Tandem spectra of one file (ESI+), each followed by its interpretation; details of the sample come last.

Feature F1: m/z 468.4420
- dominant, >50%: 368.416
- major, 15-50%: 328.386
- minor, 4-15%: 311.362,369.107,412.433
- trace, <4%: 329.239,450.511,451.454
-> Ion formula C29H58NO3+; adduct and structure open. A better scan would help confirm this. Much of the strong signal is not assigned to this ion. RT 51.2 min.

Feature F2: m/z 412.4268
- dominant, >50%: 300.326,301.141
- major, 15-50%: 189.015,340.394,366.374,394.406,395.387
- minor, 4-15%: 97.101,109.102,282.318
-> By mass alone: 109.102 C8H13+, 97.101 C7H13+. RT 51.4 min.

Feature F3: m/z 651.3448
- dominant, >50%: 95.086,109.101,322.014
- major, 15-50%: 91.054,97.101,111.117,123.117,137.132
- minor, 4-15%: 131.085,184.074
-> By mass alone: 137.132 C10H17+, 131.085 C10H11+, 123.117 C9H15+, 111.117 C8H15+, 109.101 C8H13+, 97.101 C7H13+, 95.086 C7H11+, 91.054 C7H7+. RT 51.6 min.

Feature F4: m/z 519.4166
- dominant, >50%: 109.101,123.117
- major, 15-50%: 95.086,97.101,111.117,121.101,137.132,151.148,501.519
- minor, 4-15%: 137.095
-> By mass alone: 151.148 C11H19+, 137.132 C10H17+, 123.117 C9H15+, 121.101 C9H13+, 111.117 C8H15+, 109.101 C8H13+, 97.101 C7H13+, 95.086 C7H11+. Formula candidates: C29H60O5P+ (score 0.13, explains 82%); C36H55O2+ (score 0.13, explains 82%). RT 51.8 min.

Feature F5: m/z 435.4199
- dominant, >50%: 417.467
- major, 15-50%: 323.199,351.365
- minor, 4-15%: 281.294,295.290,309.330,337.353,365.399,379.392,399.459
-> Ion formula C29H55O2+; adduct and structure open. A better scan would help confirm this. Much of the strong signal is not assigned to this ion. RT 51.9 min.

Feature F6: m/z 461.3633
- dominant, >50%: 149.023 [C8H5O3+]
- minor, 4-15%: 95.086 [C7H11+],109.101 [C8H13+],123.117 [C9H15+],149.060 [C9H9O2+]
- trace, <4%: 97.102,137.132,149.132,163.111,433.328
-> Likely formula C29H48O4 ([M+H]+, ion C29H49O4+). Likely class: Benzene and substituted derivatives. RT 52.1 min.
Ranked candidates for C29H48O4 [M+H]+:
1-O-decyl 2-O-undecyl benzene-1,2-dicarboxylate, CCCCCCCCCCCOC(=O)c1ccccc1C(=O)OCCCCCCCCCC 0.19
2-henicosoxycarbonylbenzoic acid, CCCCCCCCCCCCCCCCCCCCCOC(=O)c1ccccc1C(=O)O 0.07
1-O-decyl 2-O-(9-methyldecyl) benzene-1,2-dicarboxylate, CCCCCCCCCCOC(=O)c1ccccc1C(=O)OCCCCCCCCC(C)C 0.03
none of these 0.71

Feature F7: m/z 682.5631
- dominant, >50%: 264.269 [C18H34N+]
- minor, 4-15%: 252.269 [C17H34N+],265.273,282.280 [C18H36NO+],504.515 [C34H66NO+],520.510 [C34H66NO2+]
- trace, <4%: 256.264,490.499,502.499,682.562 [C40H76NO7+ (precursor)]
-> Tentatively the lipid HexCer 34:1;O2 (C40H77NO8, [M+H-H2O]+). RT 52.3 min.

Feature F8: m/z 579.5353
- dominant, >50%: 95.086 [C7H11+],109.101 [C8H13+]
- major, 15-50%: 97.101 [C7H13+],123.117 [C9H15+],579.534 [C37H71O4+ (precursor)]
- minor, 4-15%: 111.117 [C8H15+],121.101 [C9H13+],137.132 [C10H17+],239.237 [C16H31O+],267.268 [C18H35O+]
-> Tentative composition C37H71O4+. RT 52.4 min.

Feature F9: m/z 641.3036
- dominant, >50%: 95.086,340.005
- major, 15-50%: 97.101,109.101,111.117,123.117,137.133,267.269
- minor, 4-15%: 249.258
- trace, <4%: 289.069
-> By mass alone: 137.133 C10H17+, 123.117 C9H15+, 111.117 C8H15+, 109.101 C8H13+, 97.101 C7H13+, 95.086 C7H11+. RT 52.6 min.

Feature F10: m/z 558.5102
- dominant, >50%: 146.154,413.455,540.519
- major, 15-50%: 109.102 [C8H13+],123.080 [C8H11O+],133.086,149.060 [C9H9O2+],302.244,412.452 [C27H58NO+],541.506
-> Tentative composition C33H68NO5+. RT 52.9 min.

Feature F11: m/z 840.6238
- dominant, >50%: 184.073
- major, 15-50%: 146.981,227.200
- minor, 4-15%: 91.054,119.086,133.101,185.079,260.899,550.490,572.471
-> By mass alone: 133.101 C10H13+, 119.086 C9H11+, 91.054 C7H7+. RT 53.0 min.

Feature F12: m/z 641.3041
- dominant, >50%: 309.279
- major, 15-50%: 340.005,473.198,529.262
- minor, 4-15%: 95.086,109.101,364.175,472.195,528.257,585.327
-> By mass alone: 109.101 C8H13+, 95.086 C7H11+. RT 53.7 min.

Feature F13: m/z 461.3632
- dominant, >50%: 149.060 [C9H9O2+]
- major, 15-50%: 149.023 [C8H5O3+]
- minor, 4-15%: 95.086 [C7H11+],97.102 [C7H13+],109.101 [C8H13+],121.028 [C7H5O2+],123.117 [C9H15+],150.063,195.174 [C13H23O+],405.372 [C27H49O2+ (loss of C2O2)]
-> Tentative composition C29H49O4+. This spectrum alone may not be enough to confirm it. RT 54.4 min.

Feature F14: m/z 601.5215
- dominant, >50%: 95.086 [C7H11+],109.101 [C8H13+],121.101 [C9H13+],601.516 [C39H69O4+ (precursor)]
- major, 15-50%: 93.070 [C7H9+],97.101 [C7H13+],107.086 [C8H11+],123.117 [C9H15+],135.117 [C10H15+],265.253 [C18H33O+]
-> Likely formula C39H70O5 ([M+H-H2O]+, ion C39H69O4+). RT 54.7 min.

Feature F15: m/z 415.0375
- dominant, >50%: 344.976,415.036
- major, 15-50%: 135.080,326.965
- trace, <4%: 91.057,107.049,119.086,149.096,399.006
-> Likely inorganic or metal-containing ion. A better scan would help confirm this. RT 54.9 min.

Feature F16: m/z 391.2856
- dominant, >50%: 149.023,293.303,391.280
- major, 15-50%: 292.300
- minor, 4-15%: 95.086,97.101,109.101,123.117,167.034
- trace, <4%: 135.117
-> By mass alone: 123.117 C9H15+, 109.101 C8H13+, 97.101 C7H13+, 95.086 C7H11+. RT 55.2 min.

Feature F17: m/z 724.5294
- dominant, >50%: 364.290
- major, 15-50%: 361.347 [C25H45O+],706.632
- minor, 4-15%: 365.006
- trace, <4%: 362.040,484.336,583.605
-> Ion formula C41H75NO7P+; adduct and structure open. Likely class: Glycerophospholipids. A better scan would help confirm this. RT 55.3 min.

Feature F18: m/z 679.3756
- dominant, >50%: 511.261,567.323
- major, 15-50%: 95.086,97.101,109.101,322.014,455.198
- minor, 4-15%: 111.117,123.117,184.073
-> By mass alone: 123.117 C9H15+, 111.117 C8H15+, 109.101 C8H13+, 97.101 C7H13+, 95.086 C7H11+. RT 55.3 min.

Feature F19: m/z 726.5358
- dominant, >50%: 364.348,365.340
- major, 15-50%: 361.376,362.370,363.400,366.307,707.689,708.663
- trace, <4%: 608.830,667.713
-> Tentative composition C41H75NO7P+. What was isolated is the M+2 isotope of that ion. RT 55.4 min.

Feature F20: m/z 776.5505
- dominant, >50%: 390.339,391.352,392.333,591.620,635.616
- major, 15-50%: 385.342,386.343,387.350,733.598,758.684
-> Tentative composition C45H77NO7P+. What was isolated is the M+2 isotope of that ion. RT 55.4 min.

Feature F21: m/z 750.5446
- dominant, >50%: 364.335,390.330
- major, 15-50%: 361.359,387.364 [C27H47O+],732.678
- minor, 4-15%: 391.125,609.642
- trace, <4%: 292.367,365.252,388.128
-> Ion formula C43H77NO7P+; adduct and structure open. Likely class: Glycerophospholipids. A better scan would help confirm this. RT 55.8 min.

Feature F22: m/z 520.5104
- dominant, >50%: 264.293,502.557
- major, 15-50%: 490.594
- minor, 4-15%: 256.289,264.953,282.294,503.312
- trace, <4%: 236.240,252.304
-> Ion formula C34H66NO2+; adduct and structure open. A better scan would help confirm this. Much of the strong signal is not assigned to this ion. RT 56.1 min.

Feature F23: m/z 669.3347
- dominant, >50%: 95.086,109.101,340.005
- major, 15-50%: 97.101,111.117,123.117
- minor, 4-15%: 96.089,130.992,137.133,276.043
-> By mass alone: 137.133 C10H17+, 123.117 C9H15+, 111.117 C8H15+, 109.101 C8H13+, 97.101 C7H13+, 95.086 C7H11+. RT 56.2 min.

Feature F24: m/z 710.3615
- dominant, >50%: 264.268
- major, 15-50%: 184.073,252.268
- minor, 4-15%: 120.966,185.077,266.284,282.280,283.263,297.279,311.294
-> No annotation. RT 56.5 min.

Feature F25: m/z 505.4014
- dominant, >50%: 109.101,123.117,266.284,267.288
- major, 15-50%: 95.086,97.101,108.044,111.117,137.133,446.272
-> By mass alone: 137.133 C10H17+, 123.117 C9H15+, 111.117 C8H15+, 109.101 C8H13+, 97.101 C7H13+, 95.086 C7H11+. RT 56.8 min.

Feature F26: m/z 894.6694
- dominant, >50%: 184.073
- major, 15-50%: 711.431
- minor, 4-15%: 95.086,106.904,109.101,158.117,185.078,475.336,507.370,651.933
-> By mass alone: 109.101 C8H13+, 95.086 C7H11+. RT 57.1 min.

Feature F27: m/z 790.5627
- dominant, >50%: 184.073 [C5H15NO4P+],649.516 [C36H74O7P+]
- major, 15-50%: 120.966,164.008,185.077,186.078,627.535 [C41H71O4+]
- minor, 4-15%: 187.081,341.305 [C21H41O3+],747.494
-> Tentative composition C42H81NO10P+. A better scan would help confirm this. RT 57.2 min.

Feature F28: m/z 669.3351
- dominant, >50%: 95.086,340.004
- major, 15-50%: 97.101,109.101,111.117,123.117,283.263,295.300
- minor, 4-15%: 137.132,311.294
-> By mass alone: 137.132 C10H17+, 123.117 C9H15+, 111.117 C8H15+, 109.101 C8H13+, 97.101 C7H13+, 95.086 C7H11+. RT 57.2 min.

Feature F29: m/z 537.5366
- dominant, >50%: 281.308
- major, 15-50%: 282.229,299.305 [C18H39N2O+],519.953
- minor, 4-15%: 253.270,309.344,504.157
- trace, <4%: 271.297,327.360,518.718
-> [M+H]+ of C34H68N2O2; a weak lead is N-[2-(hexadecanoylamino)ethyl]hexadecanamide, CCCCCCCCCCCCCCCC(=O)NCCNC(=O)CCCCCCCCCCCCCCC or something close to it. Likely class: Fatty Acyls. A better scan would help confirm this. RT 57.3 min.
Ranked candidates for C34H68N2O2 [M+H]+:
N-[2-(hexadecanoylamino)ethyl]hexadecanamide, CCCCCCCCCCCCCCCC(=O)NCCNC(=O)CCCCCCCCCCCCCCC 0.67
2-hexyl-N-[2-(2-hexyldecanoylamino)ethyl]decanamide, CCCCCCCCC(CCCCCC)C(=O)NCCNC(=O)C(CCCCCC)CCCCCCCC 0.04
none of these 0.29

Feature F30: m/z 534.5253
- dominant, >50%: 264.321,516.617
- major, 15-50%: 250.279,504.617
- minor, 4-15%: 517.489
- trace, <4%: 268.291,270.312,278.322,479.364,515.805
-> Ion formula C35H68NO2+; adduct and structure open. A better scan would help confirm this. Much of the strong signal is not assigned to this ion. RT 57.4 min.

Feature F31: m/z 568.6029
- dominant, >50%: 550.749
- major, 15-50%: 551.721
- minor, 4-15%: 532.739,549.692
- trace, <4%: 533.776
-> Ion formula C37H78NO2+; adduct and structure open. A better scan would help confirm this. RT 57.5 min.

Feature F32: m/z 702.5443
- dominant, >50%: 364.291
- major, 15-50%: 339.356,390.338 [C25H44NO2+],684.688
- minor, 4-15%: 313.324,365.024
- trace, <4%: 266.331,391.238,561.607,683.949
-> Tentative composition C39H77NO7P+. RT 57.6 min.

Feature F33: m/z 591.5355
- dominant, >50%: 535.335,591.535 [C38H71O4+ (precursor)]
- major, 15-50%: 95.086 [C7H11+],97.101 [C7H13+],109.101 [C8H13+]
- minor, 4-15%: 121.101 [C9H13+],123.117 [C9H15+],135.117 [C10H15+],265.253 [C18H33O+],479.272
-> Tentative composition C38H71O4+. RT 57.6 min.

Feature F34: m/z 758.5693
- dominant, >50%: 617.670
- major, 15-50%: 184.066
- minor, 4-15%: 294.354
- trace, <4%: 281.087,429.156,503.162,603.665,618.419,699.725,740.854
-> Tentative composition C42H81NO8P+. Much of the strong signal is not assigned to this ion. RT 57.8 min.

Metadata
Organism: Homo sapiens
Instrument: LTQ Orbitrap Velos
Preparation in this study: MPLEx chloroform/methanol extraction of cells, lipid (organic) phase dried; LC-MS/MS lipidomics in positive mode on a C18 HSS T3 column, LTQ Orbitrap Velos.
Treatment: mock infection (control)
Time: 12 h
Method: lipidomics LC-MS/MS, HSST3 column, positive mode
Material: primary lung fibroblasts
Study: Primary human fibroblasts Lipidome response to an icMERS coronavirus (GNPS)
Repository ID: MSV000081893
